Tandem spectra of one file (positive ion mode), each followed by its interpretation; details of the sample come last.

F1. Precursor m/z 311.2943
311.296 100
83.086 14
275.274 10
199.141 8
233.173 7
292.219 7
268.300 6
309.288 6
Ion formula probably C20H39O2+. Elutes at 471 s.

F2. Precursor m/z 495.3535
311.294 100 C20H39O2+ loss of C4H13N2O4P
312.297 24
133.086 23
89.059 18
177.112 13
267.268 4 C18H35O+
171.137 3
313.300 3
Ion formula probably C24H52N2O6P+. A better scan would help confirm this. Elutes at 472 s.

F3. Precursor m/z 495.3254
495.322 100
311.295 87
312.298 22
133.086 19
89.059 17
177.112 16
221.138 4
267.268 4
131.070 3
Low-mass fragments fit 89.059 C4H9O2+. Possible markers: 89.059 (polyethylene glycol unit). Elutes at 474 s.

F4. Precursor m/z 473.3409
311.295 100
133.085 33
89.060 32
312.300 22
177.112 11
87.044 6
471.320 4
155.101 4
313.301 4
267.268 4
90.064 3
Low-mass fragments fit 89.060 C4H9O2+, 87.044 C4H7O2+. Possible markers: 89.060 (polyethylene glycol unit). Elutes at 475 s.

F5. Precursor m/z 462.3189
311.293 100 C20H39O2+ loss of C7H5NO3
312.298 22
267.269 19 C18H35O+ loss of C9H9NO4
89.058 10
85.103 10
81.071 7
239.146 6
97.101 6 C7H13+
109.099 6
133.091 6
102.069 5
308.808 5
134.089 5
459.797 5
Ion formula probably C27H44NO5+. A better scan would help confirm this. Elutes at 475 s.
Candidates for C27H40O5 [M+NH4]+, with the chance of each: CC1CCC2(OC1)OC1CC3C4CCC5CC(O)CCC5(C)C4C(=O)C(=O)C3(C)C1C2C, p=0.10; CC1COC2(OC3CC4C5CCC6CC(O)CCC6(C)C5CC(=O)C4(C)C3C2C)C(=O)C1, p=0.07; Nummularogenin, CC1CCC2(OC1)OC1CC3C4CCC5CC(O)C(=O)CC5(C)C4CC(=O)C3(C)C1C2C, p=0.03; not listed, p=0.80

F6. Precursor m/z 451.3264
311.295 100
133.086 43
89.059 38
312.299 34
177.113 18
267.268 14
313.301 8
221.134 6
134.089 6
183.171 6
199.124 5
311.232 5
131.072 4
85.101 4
Low-mass fragments fit 89.059 C4H9O2+. Possible markers: 89.059 (polyethylene glycol unit). Elutes at 475 s.

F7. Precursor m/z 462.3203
311.294 100 C20H39O2+ loss of C7H5NO3
283.259 38
312.301 20
284.263 9
267.266 7
221.139 7
188.103 6
89.058 6
166.170 6
439.868 6
192.185 5
363.143 5
177.111 5
299.066 5
Ion formula probably C27H44NO5+. Elutes at 476 s.
Candidates for C27H40O5 [M+NH4]+, with the chance of each: CC1COC2(OC3CC4C5CCC6CC(O)CCC6(C)C5CC(=O)C4(C)C3C2C)C(=O)C1, p=0.12; CC1CCC2(OC1)OC1CC3C4CCC5CC(O)CCC5(C)C4C(=O)C(=O)C3(C)C1C2C, p=0.10; Nummularogenin, CC1CCC2(OC1)OC1CC3C4CCC5CC(O)C(=O)CC5(C)C4CC(=O)C3(C)C1C2C, p=0.09; Kammogenin, CC1CCC2(OC1)OC1CC3C4CC=C5CC(O)C(O)CC5(C)C4CC(=O)C3(C)C1C2C, p=0.06; CC1CCC2(OC1)OC1CC3C4CCC5=CC(O)C(O)CC5(C)C4CC(=O)C3(C)C1C2C, p=0.04; not listed, p=0.59

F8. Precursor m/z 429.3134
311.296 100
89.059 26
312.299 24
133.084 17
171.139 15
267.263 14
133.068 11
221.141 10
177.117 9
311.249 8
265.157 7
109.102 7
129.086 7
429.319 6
Low-mass fragments fit 109.102 C8H13+, 89.059 C4H9O2+. Possible markers: 89.059 (polyethylene glycol unit). Elutes at 476 s.

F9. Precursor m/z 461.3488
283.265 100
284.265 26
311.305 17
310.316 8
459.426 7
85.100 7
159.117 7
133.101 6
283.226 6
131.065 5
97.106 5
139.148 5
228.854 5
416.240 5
Ion formula probably C25H49O7+. A better scan would help confirm this. Elutes at 478 s.

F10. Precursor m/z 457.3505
311.295 100 C20H39O2+ loss of C6H10O4
457.352 62 C26H49O6+ (precursor)
312.300 19
133.086 6
201.124 4
85.065 4
437.370 4
311.689 4
455.327 4
80.054 4
454.335 4
455.355 3
455.495 3
88.048 3
Ion formula probably C26H49O6+. Elutes at 482 s.
Candidates for C26H48O6 [M+H]+, with the chance of each: 6-(2-octadecanoyloxyethoxy)-6-oxohexanoic acid, CCCCCCCCCCCCCCCCCC(=O)OCCOC(=O)CCCCC(=O)O, p=0.46; not listed, p=0.54

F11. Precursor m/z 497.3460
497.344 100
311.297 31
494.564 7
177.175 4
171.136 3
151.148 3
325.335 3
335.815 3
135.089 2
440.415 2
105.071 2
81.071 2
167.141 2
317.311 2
Ion formula probably C26H50NaO7+. This ion alone may not settle the call. Elutes at 483 s.

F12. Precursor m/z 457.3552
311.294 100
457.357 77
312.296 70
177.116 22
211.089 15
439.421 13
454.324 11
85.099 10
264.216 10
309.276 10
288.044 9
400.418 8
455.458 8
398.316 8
Ion formula probably C26H49O6+. A better scan would help confirm this. Elutes at 484 s.

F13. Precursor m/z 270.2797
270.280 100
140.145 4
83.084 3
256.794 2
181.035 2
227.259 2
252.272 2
Ion formula probably C17H36NO+. Elutes at 486 s.

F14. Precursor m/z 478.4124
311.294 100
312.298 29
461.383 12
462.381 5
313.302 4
Composition C26H56NO6+; not identified further. Much of the strong signal is not assigned to this ion. Elutes at 488 s.

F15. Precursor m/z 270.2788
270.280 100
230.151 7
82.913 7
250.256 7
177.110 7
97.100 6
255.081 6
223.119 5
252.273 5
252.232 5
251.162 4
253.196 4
Ion formula probably C17H36NO+. Elutes at 488 s.

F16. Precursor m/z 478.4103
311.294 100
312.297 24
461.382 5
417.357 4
Composition C26H56NO6+; not identified further. Much of the strong signal is not assigned to this ion. Elutes at 490 s.

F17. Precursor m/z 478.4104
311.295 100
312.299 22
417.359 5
Composition C26H56NO6+; not identified further. Much of the strong signal is not assigned to this ion. Elutes at 491 s.

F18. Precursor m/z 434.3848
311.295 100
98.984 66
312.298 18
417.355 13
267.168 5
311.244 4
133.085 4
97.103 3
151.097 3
Composition C24H52NO5+; not identified further. Much of the strong signal is not assigned to this ion. Elutes at 491 s.

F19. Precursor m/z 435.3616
98.983 100 H4O4P+
311.292 33
312.299 19
116.990 18
433.320 8
267.169 7
133.085 7
313.297 6
120.942 6
157.178 6
190.049 6
170.197 6
335.341 6
325.205 5
Tentatively Tris(2-ethylhexyl)phosphate, CCCCC(CC)COP(=O)(OCC(CC)CCCC)OCC(CC)CCCC (C24H51O4P, [M+H]+). Likely class: Organic phosphoric acids and derivatives. A better scan would help confirm this. Elutes at 492 s.
Candidates for C24H51O4P [M+H]+, with the chance of each: Tris(2-ethylhexyl)phosphate, CCCCC(CC)COP(=O)(OCC(CC)CCCC)OCC(CC)CCCC, p=0.52; trioctyl phosphate, CCCCCCCCOP(=O)(OCCCCCCCC)OCCCCCCCC, p=0.06; not listed, p=0.42

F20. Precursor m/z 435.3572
98.984 100 H4O4P+
311.294 11
116.969 7
109.103 6
435.361 6 C24H52O4P+ (precursor)
197.128 5
365.345 5
213.001 5
267.183 5
257.214 4
312.294 4
179.997 4
379.209 4
351.157 4
Ion formula probably C24H52O4P+. Elutes at 494 s.
Candidates for C24H51O4P [M+H]+, with the chance of each: didodecyl hydrogen phosphate, CCCCCCCCCCCCOP(=O)(O)OCCCCCCCCCCCC, p=0.21; bis(2-butyloctyl) hydrogen phosphate, CCCCCCC(CCCC)COP(=O)(O)OCC(CCCC)CCCCCC, p=0.05; Tris(2-ethylhexyl)phosphate, CCCCC(CC)COP(=O)(OCC(CC)CCCC)OCC(CC)CCCC, p=0.04; not listed, p=0.70

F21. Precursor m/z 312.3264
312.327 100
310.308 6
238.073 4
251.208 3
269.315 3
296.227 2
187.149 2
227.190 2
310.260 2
Ion formula probably C20H42NO+. Elutes at 496 s.

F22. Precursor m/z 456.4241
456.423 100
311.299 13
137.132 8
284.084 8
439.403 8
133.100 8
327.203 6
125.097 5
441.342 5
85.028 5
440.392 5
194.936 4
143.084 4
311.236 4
Low-mass fragments fit 137.132 C10H17+, 85.028 C4H5O2+. Elutes at 496 s.

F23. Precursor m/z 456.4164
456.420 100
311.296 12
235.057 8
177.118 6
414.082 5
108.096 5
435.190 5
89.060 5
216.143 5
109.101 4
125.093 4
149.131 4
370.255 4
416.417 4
Low-mass fragments fit 109.101 C8H13+, 89.060 C4H9O2+. Possible markers: 89.060 (polyethylene glycol unit). Elutes at 497 s.

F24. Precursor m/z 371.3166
129.054 100 C6H9O3+
147.066 63
111.044 31 C6H7O2+
101.061 28
355.076 9
90.934 8
241.177 7
290.145 5
282.988 4
259.185 4
260.197 4
202.161 4
253.216 4
356.056 4
Composition C22H43O4+; not identified further. A better scan would help confirm this. Elutes at 499 s.

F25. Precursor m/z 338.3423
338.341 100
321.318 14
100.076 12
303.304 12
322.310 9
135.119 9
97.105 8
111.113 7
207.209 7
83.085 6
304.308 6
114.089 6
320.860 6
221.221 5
Composition C22H44NO+; not identified further. Elutes at 499 s.

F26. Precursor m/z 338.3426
338.343 100 C22H44NO+ (precursor)
321.314 12 C22H41O+ loss of NH3
109.102 9
128.109 5
254.247 4 C16H32NO+ loss of C6H12
83.086 4 C6H11+
303.309 4
100.077 4 C5H10NO+
240.231 4 C15H30NO+ loss of C7H14
111.082 3
282.279 3 C18H36NO+ loss of C4H8
97.098 3
81.068 3
322.321 3
A weak lead: FA 22:1 amide, C22H43NO, [M+H]+. Elutes at 500 s.

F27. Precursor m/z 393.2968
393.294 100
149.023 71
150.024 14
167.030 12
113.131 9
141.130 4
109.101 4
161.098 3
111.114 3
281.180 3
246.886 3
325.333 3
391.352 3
Composition C22H42NaO4+; not identified further. A better scan would help confirm this. Elutes at 500 s.

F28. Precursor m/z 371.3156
147.064 100 C6H11O4+
129.054 79 C6H9O3+
101.060 58 C5H9O2+
102.061 13
113.134 12
355.072 11
111.046 9
352.344 8
83.046 7
130.055 6
241.173 6
351.360 6
224.177 5
353.094 5
Tentatively Di(2-ethylhexyl) adipate, CCCCC(CC)COC(=O)CCCCC(=O)OCC(CC)CCCC (C22H42O4, [M+H]+). Likely class: Fatty Acyls. A better scan would help confirm this. Elutes at 500 s.
Candidates for C22H42O4 [M+H]+, with the chance of each: Di(2-ethylhexyl) adipate, CCCCC(CC)COC(=O)CCCCC(=O)OCC(CC)CCCC, p=0.52; Dioctyl adipate, CCCCCCCCOC(=O)CCCCC(=O)OCCCCCCCC, p=0.07; dioctan-2-yl hexanedioate, CCCCCCC(C)OC(=O)CCCCC(=O)OC(C)CCCCCC, p=0.03; not listed, p=0.38

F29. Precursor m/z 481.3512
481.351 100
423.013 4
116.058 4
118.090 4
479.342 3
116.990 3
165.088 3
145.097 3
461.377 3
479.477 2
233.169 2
Ion formula probably C26H50NaO6+. This ion alone may not settle the call. Elutes at 504 s.

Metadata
Source: Homo sapiens
MS platform: maXis
Study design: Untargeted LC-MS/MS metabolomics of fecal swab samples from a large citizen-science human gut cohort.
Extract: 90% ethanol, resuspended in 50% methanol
Material: feces
Clinical group: unhealthy (not otherwise specified)
Title: AmericanGut3K dataset
Accession: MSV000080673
